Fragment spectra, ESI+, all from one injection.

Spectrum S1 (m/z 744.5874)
184.0736 = 5 [C5H15NO4P+], 308.2927 = 100 [C20H38NO+], 339.2869 = 96 [C21H39O3+], 603.5321 = 32 [C39H71O4+ loss of C3H12NO3P], 629.5366 = 5,
726.5415 = 10, 727.5123 = 3
Assignment: Best ion formula, uncertain: C42H83NO7P+. Likely class: Glycerophospholipids. A better scan would help confirm this. Observed at 536 s.

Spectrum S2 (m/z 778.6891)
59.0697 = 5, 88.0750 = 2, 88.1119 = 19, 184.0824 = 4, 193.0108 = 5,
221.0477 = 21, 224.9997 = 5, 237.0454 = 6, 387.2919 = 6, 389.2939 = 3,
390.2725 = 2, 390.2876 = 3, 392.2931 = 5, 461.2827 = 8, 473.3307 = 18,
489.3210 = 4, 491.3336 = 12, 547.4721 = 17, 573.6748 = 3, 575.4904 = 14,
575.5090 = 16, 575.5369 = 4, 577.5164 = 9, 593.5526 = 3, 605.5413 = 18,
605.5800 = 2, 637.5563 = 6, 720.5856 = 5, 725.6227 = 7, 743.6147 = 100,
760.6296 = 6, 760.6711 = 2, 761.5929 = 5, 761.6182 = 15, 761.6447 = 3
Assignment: The ion is C48H92NO6+. A better scan would help confirm this. Observed at 538 s.

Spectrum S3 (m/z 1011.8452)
308.2941 = 47 [C20H38NO+], 310.3051 = 8, 587.5408 = 7, 589.5500 = 29, 726.5363 = 11 [C41H77NO7P+],
728.5605 = 2, 870.6929 = 2, 896.7130 = 6 [C52H99NO8P+ loss of C7H17N], 951.6354 = 3, 994.8229 = 100 [C59H113NO8P+ loss of NH3]
Assignment: Ion C59H116N2O8P+, likely [M+NH4]+ of C59H112NO8P; structure open. Observed at 539 s.
Structure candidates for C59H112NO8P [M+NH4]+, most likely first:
  CCCCCC=CCC=CCCCCCCCC(=O)OC(COCCCCCCCCCCCCCCCCCC)COP(=O)(O)OCCNC(=O)CCCCCCCC=CCCCCCCCC: 27%
  none of these: 73%

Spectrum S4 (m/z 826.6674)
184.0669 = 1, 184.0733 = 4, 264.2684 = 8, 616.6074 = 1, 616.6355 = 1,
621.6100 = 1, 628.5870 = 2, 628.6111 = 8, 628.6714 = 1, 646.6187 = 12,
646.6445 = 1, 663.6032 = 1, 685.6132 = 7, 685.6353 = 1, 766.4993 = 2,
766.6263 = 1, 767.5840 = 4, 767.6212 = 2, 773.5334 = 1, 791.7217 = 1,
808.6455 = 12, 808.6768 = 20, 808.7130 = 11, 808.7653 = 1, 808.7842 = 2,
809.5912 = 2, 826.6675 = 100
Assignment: Best ion formula, uncertain: C48H93NO7P+. Observed at 543 s.

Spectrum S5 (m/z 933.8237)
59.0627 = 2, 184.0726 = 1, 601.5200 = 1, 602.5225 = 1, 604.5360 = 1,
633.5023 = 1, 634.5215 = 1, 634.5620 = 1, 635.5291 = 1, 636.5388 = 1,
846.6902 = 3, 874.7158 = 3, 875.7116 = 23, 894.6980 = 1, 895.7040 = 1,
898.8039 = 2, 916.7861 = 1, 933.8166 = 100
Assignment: Best ion formula, uncertain: C57H109N2O7+. This ion alone may not settle the call. Observed at 569 s.

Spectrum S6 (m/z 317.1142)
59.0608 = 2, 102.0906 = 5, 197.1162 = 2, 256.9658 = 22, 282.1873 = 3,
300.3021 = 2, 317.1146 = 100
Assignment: Best ion formula, uncertain: C16H22KO4+. This ion alone may not settle the call. Observed at 580 s.

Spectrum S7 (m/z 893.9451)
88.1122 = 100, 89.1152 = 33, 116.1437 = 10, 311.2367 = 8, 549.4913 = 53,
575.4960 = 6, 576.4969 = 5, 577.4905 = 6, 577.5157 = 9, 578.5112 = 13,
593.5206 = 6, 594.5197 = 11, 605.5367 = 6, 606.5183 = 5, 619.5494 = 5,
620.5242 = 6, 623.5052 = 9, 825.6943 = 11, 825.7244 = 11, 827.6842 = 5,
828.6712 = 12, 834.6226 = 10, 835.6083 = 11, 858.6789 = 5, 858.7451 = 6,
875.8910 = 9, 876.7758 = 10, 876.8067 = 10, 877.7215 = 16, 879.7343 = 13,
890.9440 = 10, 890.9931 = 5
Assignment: Low-mass fragments fit 116.1437 C7H18N+, 88.1122 C5H14N+. No formula scored well. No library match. Observed at 606 s.

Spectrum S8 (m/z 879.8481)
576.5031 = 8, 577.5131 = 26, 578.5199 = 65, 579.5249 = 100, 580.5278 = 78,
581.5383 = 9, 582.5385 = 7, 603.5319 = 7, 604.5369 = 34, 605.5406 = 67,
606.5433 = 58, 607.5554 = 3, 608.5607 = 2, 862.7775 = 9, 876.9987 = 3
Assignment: Best ion formula, uncertain: C56H112NO5+. The selected precursor is its M+1 isotope peak. Observed at 638 s.

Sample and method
Sample origin: Mus musculus
Run details: material: sciatic nerve; strain: C57BL/6; time: 24 weeks of age; treatment: high-fat diet, diet reversed to control
Title: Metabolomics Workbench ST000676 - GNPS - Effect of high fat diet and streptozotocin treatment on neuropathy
